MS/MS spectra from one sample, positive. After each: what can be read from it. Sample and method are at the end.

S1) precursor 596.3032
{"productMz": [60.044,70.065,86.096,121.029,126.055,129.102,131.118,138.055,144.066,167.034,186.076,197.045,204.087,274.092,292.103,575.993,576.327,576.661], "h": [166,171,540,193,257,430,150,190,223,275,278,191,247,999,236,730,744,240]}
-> Fragments with one fitting formula: 144.066 C6H10NO3+, 138.055 C7H8NO2+, 131.118 C6H15N2O+, 129.102 C6H13N2O+, 126.055 C6H8NO2+, 86.096 C5H12N+, 70.065 C4H8N+, 60.044 C2H6NO+. Commonly read as 86.096 (leucine or isoleucine immonium), 70.065 (proline immonium), though other structures fit.

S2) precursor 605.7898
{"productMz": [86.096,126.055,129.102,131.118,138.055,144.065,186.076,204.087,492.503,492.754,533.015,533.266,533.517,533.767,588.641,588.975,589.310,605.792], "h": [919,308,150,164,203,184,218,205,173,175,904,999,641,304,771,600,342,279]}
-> Fragments with one fitting formula: 144.065 C6H10NO3+, 138.055 C7H8NO2+, 131.118 C6H15N2O+, 129.102 C6H13N2O+, 126.055 C6H8NO2+, 86.096 C5H12N+. Commonly read as 86.096 (leucine or isoleucine immonium), though other structures fit.

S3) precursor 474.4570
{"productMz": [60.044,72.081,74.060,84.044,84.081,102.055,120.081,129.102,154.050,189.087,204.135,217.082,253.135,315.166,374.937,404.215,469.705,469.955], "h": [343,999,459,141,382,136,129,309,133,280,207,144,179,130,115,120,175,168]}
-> Fragments with one fitting formula: 154.050 C7H8NO3+, 129.102 C6H13N2O+, 120.081 C8H10N+, 102.055 C4H8NO2+, 84.081 C5H10N+, 84.044 C4H6NO+, 74.060 C3H8NO+, 72.081 C4H10N+, 60.044 C2H6NO+. Commonly read as 84.081 (lysine or pipecolate immonium), though other structures fit.

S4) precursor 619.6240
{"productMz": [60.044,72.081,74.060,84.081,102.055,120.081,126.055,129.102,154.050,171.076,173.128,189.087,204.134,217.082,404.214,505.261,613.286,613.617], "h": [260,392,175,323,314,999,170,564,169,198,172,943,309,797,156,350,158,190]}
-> Fragments with one fitting formula: 173.128 C8H17N2O2+, 171.076 C7H11N2O3+, 154.050 C7H8NO3+, 129.102 C6H13N2O+, 126.055 C6H8NO2+, 120.081 C8H10N+, 102.055 C4H8NO2+, 84.081 C5H10N+, 74.060 C3H8NO+, 72.081 C4H10N+, 60.044 C2H6NO+. Commonly read as 120.081 (phenylalanine immonium), 84.081 (lysine or pipecolate immonium), though other structures fit.

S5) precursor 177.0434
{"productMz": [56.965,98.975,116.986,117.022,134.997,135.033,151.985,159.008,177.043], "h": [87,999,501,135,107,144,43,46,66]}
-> Reads as calcium adduct ion (CaC5H13O4+). Confidence 0.96.

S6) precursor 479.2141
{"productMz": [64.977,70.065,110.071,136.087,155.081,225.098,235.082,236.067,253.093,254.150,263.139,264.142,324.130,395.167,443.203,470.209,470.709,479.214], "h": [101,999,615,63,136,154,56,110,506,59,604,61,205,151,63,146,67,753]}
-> Fragments with one fitting formula: 155.081 C7H11N2O2+, 136.087 C7H10N3+, 110.071 C5H8N3+, 70.065 C4H8N+. Commonly read as 110.071 (histidine immonium), 70.065 (proline immonium), though other structures fit.

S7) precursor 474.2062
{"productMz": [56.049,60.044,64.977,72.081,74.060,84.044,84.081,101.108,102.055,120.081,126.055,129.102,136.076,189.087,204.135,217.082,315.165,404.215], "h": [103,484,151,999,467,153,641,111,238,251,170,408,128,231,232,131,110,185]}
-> Fragments with one fitting formula: 136.076 C8H10NO+, 129.102 C6H13N2O+, 126.055 C6H8NO2+, 120.081 C8H10N+, 102.055 C4H8NO2+, 101.108 C5H13N2+, 84.081 C5H10N+, 84.044 C4H6NO+, 74.060 C3H8NO+, 72.081 C4H10N+, 60.044 C2H6NO+, 56.049 C3H6N+. Commonly read as 120.081 (phenylalanine immonium), 84.081 (lysine or pipecolate immonium), 84.044 (glutamate or glutamine fragment), though other structures fit.

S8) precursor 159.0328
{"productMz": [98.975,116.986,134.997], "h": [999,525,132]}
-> Reads as inorganic or metal-containing ion. Confidence 0.80.

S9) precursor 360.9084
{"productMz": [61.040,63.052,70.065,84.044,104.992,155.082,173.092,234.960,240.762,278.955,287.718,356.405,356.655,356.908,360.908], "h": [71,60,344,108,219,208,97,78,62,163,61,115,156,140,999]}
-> Fragments with one fitting formula: 155.082 C7H11N2O2+, 84.044 C4H6NO+, 70.065 C4H8N+. Commonly read as 84.044 (glutamate or glutamine fragment), 70.065 (proline immonium), though other structures fit.

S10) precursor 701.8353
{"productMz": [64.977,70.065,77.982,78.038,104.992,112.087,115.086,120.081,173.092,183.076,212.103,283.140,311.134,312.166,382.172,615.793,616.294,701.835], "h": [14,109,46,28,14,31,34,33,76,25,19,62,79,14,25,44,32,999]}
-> Fragments with one fitting formula: 173.092 C7H13N2O3+, 120.081 C8H10N+, 115.086 C5H11N2O+, 112.087 C5H10N3+, 70.065 C4H8N+. Commonly read as 120.081 (phenylalanine immonium), 70.065 (proline immonium), though other structures fit.

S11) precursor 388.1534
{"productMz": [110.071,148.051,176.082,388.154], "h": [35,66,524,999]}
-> Tentative composition C19H23ClN5O2+. Confidence 0.70.
Possible structures for C19H22ClN5O2 [M+H]+ (probability): 0.46 4'-hydroxytrazodone, O=c1n(CCCN2CCN(c3ccc(O)c(Cl)c3)CC2)nc2ccccn12; 0.04 O=c1n(CCC[N+]2([O-])CCN(c3cccc(Cl)c3)CC2)nc2ccccn12; 0.50 other
Peak assignments: 388.154 C19H23ClN5O2+ (precursor); 176.082 C9H10N3O+; 148.051 C7H6N3O+; 110.071 C5H8N3+

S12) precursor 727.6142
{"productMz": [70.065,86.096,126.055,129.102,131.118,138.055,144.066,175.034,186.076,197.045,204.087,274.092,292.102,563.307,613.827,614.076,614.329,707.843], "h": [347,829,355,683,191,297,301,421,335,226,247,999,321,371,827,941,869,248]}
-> Fragments with one fitting formula: 144.066 C6H10NO3+, 138.055 C7H8NO2+, 131.118 C6H15N2O+, 129.102 C6H13N2O+, 126.055 C6H8NO2+, 86.096 C5H12N+, 70.065 C4H8N+. Commonly read as 86.096 (leucine or isoleucine immonium), 70.065 (proline immonium), though other structures fit.

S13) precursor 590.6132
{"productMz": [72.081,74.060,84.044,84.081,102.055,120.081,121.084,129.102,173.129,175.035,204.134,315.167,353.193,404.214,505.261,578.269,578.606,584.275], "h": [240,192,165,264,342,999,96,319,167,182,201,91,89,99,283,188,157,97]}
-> Fragments with one fitting formula: 173.129 C8H17N2O2+, 129.102 C6H13N2O+, 120.081 C8H10N+, 102.055 C4H8NO2+, 84.081 C5H10N+, 84.044 C4H6NO+, 74.060 C3H8NO+, 72.081 C4H10N+. Commonly read as 120.081 (phenylalanine immonium), 84.081 (lysine or pipecolate immonium), 84.044 (glutamate or glutamine fragment), though other structures fit.

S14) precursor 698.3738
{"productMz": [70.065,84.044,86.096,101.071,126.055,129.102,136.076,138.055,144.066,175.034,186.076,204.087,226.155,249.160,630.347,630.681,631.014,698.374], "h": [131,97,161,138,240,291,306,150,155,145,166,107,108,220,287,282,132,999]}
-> Fragments with one fitting formula: 144.066 C6H10NO3+, 138.055 C7H8NO2+, 136.076 C8H10NO+, 129.102 C6H13N2O+, 126.055 C6H8NO2+, 101.071 C4H9N2O+, 86.096 C5H12N+, 84.044 C4H6NO+, 70.065 C4H8N+. Commonly read as 136.076 (tyrosine immonium), 86.096 (leucine or isoleucine immonium), 84.044 (glutamate or glutamine fragment), though other structures fit.

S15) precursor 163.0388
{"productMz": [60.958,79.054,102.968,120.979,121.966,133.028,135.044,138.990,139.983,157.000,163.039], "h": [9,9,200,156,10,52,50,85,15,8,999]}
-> C9H7O3+; most likely C9H6O3 as [M+H]+. No structure assigned.

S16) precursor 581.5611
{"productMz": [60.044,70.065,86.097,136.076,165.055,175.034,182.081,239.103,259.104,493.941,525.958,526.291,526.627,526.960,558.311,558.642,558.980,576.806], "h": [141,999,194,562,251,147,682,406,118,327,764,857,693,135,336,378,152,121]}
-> Fragments with one fitting formula: 136.076 C8H10NO+, 86.097 C5H12N+, 70.065 C4H8N+, 60.044 C2H6NO+. Commonly read as 136.076 (tyrosine immonium), 86.097 (leucine or isoleucine immonium), 70.065 (proline immonium), though other structures fit.

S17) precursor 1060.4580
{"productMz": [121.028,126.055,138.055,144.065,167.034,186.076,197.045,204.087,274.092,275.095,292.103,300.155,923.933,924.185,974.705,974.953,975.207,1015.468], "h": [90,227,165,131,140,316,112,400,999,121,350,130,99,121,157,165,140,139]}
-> Fragments with one fitting formula: 144.065 C6H10NO3+, 138.055 C7H8NO2+, 126.055 C6H8NO2+.

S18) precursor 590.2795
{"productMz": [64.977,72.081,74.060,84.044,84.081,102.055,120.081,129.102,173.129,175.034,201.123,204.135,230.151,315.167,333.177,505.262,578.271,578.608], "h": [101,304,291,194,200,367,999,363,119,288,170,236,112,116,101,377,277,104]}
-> Fragments with one fitting formula: 173.129 C8H17N2O2+, 129.102 C6H13N2O+, 120.081 C8H10N+, 102.055 C4H8NO2+, 84.081 C5H10N+, 84.044 C4H6NO+, 74.060 C3H8NO+, 72.081 C4H10N+. Commonly read as 120.081 (phenylalanine immonium), 84.081 (lysine or pipecolate immonium), 84.044 (glutamate or glutamine fragment), though other structures fit.

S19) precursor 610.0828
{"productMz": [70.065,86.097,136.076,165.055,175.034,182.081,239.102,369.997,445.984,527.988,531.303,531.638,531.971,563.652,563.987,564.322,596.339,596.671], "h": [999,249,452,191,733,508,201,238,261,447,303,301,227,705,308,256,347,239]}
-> Fragments with one fitting formula: 136.076 C8H10NO+, 86.097 C5H12N+, 70.065 C4H8N+. Commonly read as 136.076 (tyrosine immonium), 86.097 (leucine or isoleucine immonium), 70.065 (proline immonium), though other structures fit.

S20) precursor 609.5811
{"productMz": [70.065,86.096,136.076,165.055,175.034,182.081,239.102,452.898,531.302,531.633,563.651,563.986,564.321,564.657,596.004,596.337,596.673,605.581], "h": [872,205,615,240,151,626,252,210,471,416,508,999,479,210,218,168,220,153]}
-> Fragments with one fitting formula: 136.076 C8H10NO+, 86.096 C5H12N+, 70.065 C4H8N+. Commonly read as 136.076 (tyrosine immonium), 86.096 (leucine or isoleucine immonium), 70.065 (proline immonium), though other structures fit.

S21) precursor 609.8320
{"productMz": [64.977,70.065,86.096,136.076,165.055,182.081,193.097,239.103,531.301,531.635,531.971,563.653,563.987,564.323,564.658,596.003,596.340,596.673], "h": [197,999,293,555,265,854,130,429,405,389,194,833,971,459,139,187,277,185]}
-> Fragments with one fitting formula: 136.076 C8H10NO+, 86.096 C5H12N+, 70.065 C4H8N+. Commonly read as 136.076 (tyrosine immonium), 86.096 (leucine or isoleucine immonium), 70.065 (proline immonium), though other structures fit.

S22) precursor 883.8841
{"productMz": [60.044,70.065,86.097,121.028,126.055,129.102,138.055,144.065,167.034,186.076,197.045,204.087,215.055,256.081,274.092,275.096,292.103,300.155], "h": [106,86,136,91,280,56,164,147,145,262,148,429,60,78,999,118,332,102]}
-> Fragments with one fitting formula: 144.065 C6H10NO3+, 138.055 C7H8NO2+, 129.102 C6H13N2O+, 126.055 C6H8NO2+, 86.097 C5H12N+, 70.065 C4H8N+, 60.044 C2H6NO+.

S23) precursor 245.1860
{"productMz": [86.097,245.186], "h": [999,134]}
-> [M+H]+ of C12H24N2O3; a weak lead is Leucylleucine, CC(C)CC(N)C(=O)NC(CC(C)C)C(=O)O or something close to it. Class: Carboxylic acids and derivatives. Confidence 0.53.
Possible structures for C12H24N2O3 [M+H]+ (probability): 0.53 Leucylleucine, CC(C)CC(N)C(=O)NC(CC(C)C)C(=O)O; 0.07 H-Leu-Ile-OH, CCC(C)C(NC(=O)C(N)CC(C)C)C(=O)O; 0.04 H-Ile-Leu-OH, CCC(C)C(N)C(=O)NC(CC(C)C)C(=O)O; 0.36 other
Peak assignments: 245.186 C12H25N2O3+ (precursor); 86.097 C5H12N+

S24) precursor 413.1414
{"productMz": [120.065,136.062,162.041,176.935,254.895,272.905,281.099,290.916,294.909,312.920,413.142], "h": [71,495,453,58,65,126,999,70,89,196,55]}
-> Likely N6-Threonylcarbamoyladenosine, CC(O)C(NC(=O)Nc1ncnc2c1ncn2C1OC(CO)C(O)C1O)C(=O)O (C15H20N6O8, [M+H]+). Class: Purine nucleosides. Confidence 0.73.
Possible structures for C15H20N6O8 [M+H]+ (probability): 0.73 N6-Threonylcarbamoyladenosine, CC(O)C(NC(=O)Nc1ncnc2c1ncn2C1OC(CO)C(O)C1O)C(=O)O; 0.27 other
Peak assignments: 413.142 C15H21N6O8+ (precursor); 281.099 C10H13N6O4+ from *n1cnc2c(NC(=O)NC(C(=O)O)C(C)O)ncnc21; 162.041 C6H4N5O+; 136.062 C5H6N5+ protonated adenine; 120.065 C4H10NO3+ from *NC(C(=O)O)C(C)O

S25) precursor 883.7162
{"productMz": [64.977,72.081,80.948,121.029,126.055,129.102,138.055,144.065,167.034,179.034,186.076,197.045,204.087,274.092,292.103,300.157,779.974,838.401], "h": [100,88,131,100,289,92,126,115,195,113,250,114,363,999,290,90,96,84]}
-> Fragments with one fitting formula: 144.065 C6H10NO3+, 138.055 C7H8NO2+, 129.102 C6H13N2O+, 126.055 C6H8NO2+, 72.081 C4H10N+.
